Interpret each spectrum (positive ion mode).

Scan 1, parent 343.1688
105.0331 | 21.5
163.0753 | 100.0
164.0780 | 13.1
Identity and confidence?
Tentative formulas, best first: C24H23O2+ (score 0.46, explains 42%). Eluted at 1.9 min.

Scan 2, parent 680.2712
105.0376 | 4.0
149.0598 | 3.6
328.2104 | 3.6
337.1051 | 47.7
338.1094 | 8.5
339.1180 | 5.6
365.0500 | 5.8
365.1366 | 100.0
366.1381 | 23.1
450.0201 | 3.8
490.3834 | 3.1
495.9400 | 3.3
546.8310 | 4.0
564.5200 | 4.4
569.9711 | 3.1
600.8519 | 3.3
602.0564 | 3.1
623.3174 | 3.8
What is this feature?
Tentative formulas, best first: C36H42NO12+ (score 0.31, explains 69%). Eluted at 2.7 min.

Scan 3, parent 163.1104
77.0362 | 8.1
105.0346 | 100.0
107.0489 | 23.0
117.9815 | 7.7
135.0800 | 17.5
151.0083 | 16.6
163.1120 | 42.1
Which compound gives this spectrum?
Mass differences fit C2H4 to 135.0800, C4H8 to 107.0489. Eluted at 4.0 min.

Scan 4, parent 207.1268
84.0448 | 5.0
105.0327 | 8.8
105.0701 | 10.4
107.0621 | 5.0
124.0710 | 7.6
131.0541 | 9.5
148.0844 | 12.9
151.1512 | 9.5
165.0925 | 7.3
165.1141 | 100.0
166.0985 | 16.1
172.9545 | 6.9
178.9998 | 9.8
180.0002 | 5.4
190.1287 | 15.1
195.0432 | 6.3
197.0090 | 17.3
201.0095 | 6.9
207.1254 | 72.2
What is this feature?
No annotation. Eluted at 5.6 min.

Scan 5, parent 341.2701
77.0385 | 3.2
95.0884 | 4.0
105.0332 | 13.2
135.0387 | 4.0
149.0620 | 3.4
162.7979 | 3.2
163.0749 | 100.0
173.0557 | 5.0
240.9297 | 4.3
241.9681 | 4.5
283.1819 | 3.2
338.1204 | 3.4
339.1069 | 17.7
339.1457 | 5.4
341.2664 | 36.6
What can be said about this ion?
Tentative formulas, best first: C20H37O4+ (score 0.09, explains 37%). Eluted at 6.6 min.

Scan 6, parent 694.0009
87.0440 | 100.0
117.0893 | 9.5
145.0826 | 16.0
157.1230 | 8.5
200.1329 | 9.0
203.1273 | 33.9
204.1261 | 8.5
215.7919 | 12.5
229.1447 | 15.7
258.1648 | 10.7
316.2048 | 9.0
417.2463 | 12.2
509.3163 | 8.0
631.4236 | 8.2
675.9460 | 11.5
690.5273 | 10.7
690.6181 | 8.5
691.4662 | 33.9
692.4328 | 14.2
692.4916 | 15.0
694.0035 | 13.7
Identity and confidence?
Fragments with one fitting formula: 157.1230 C9H17O2+, 87.0440 C4H7O2+. Eluted at 8.5 min.

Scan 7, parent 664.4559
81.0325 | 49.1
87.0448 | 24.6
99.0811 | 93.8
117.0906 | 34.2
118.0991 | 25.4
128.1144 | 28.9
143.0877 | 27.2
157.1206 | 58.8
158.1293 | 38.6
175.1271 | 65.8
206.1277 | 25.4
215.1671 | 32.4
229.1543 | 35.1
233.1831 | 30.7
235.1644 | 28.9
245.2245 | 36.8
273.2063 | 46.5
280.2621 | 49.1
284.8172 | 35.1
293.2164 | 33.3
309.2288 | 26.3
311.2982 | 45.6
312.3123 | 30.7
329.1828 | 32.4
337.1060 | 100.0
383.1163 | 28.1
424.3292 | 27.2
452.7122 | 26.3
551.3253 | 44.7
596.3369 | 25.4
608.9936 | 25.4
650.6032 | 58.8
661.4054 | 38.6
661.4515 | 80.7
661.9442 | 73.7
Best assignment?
Fragments with one fitting formula: 99.0811 C6H11O+, 87.0448 C4H7O2+. Eluted at 8.8 min.

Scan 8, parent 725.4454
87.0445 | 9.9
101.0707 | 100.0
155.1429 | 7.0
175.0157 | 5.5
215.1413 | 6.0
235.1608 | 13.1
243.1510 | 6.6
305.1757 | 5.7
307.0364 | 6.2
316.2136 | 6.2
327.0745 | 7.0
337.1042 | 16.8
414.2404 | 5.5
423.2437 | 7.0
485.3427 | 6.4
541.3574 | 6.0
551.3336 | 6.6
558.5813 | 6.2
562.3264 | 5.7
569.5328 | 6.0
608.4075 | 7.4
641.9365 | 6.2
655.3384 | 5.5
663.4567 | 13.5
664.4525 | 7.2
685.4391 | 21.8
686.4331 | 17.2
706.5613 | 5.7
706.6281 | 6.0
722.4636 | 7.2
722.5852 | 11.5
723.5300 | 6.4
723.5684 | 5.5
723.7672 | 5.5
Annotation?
Fragments with one fitting formula: 155.1429 C10H19O+, 101.0707 C4H9N2O+, 87.0445 C4H7O2+. Eluted at 9.6 min.

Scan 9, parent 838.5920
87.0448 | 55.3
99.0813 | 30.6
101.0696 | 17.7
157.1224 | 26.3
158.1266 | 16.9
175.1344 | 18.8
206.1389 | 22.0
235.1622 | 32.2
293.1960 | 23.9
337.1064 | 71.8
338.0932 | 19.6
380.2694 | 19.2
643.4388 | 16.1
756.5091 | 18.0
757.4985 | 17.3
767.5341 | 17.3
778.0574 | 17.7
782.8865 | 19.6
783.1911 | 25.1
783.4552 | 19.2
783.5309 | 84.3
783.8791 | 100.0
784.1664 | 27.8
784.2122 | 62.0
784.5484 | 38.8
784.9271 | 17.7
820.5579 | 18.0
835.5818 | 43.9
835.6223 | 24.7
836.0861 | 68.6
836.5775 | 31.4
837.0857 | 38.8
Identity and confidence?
Fragments with one fitting formula: 157.1224 C9H17O2+, 99.0813 C6H11O+, 87.0448 C4H7O2+. Eluted at 9.8 min.

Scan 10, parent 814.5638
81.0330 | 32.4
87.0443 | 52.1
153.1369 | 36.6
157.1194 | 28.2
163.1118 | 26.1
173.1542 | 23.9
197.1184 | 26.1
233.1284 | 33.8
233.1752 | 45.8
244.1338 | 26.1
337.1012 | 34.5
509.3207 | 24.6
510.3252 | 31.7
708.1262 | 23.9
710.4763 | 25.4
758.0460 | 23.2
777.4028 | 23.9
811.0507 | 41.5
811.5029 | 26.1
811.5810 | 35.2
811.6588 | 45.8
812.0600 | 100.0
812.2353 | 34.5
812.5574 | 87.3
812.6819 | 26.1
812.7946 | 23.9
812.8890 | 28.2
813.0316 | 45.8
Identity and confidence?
Fragments with one fitting formula: 173.1542 C10H21O2+, 163.1118 C11H15O+, 87.0443 C4H7O2+. Eluted at 10.6 min.

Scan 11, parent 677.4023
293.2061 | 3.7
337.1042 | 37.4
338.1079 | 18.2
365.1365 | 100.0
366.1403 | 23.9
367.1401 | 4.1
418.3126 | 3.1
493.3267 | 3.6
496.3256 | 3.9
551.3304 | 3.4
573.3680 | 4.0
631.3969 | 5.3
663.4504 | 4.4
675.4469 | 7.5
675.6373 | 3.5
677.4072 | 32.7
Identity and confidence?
Tentative formulas, best first: C36H57N2O10+ (score 0.19, explains 79%). Eluted at 10.7 min.

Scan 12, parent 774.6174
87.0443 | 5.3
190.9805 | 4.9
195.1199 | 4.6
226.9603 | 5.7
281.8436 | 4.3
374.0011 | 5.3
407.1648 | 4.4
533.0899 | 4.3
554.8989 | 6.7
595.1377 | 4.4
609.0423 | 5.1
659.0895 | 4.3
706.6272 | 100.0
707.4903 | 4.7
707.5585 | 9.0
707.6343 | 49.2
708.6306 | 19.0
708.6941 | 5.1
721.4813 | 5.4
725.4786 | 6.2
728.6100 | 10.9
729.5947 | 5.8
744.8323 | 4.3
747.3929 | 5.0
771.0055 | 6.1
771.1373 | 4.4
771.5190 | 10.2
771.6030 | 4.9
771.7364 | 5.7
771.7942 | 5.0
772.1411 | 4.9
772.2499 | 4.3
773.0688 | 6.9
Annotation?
Mass differences fit CH2O2 to 728.6100. Fragments with one fitting formula: 87.0443 C4H7O2+. Eluted at 10.7 min.

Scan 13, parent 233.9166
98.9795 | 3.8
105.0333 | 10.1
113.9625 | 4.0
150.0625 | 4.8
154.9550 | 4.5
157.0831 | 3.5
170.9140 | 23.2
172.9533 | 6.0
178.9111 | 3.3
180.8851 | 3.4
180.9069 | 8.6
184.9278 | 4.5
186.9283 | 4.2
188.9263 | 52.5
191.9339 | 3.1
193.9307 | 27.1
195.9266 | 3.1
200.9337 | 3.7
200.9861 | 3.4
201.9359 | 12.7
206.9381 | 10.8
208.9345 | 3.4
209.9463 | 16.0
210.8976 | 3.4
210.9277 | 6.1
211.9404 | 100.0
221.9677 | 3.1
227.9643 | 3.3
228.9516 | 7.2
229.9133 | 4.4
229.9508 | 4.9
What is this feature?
Likely inorganic or metal-containing ion. Eluted at 11.3 min.

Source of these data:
Mass spectrometer: maXis
Study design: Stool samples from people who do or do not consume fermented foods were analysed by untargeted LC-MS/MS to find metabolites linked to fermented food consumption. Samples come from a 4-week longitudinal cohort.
Sample metadata: run type: blank
Project: Danone fermentation study
Keywords: fecal, fermentation, fermented foods
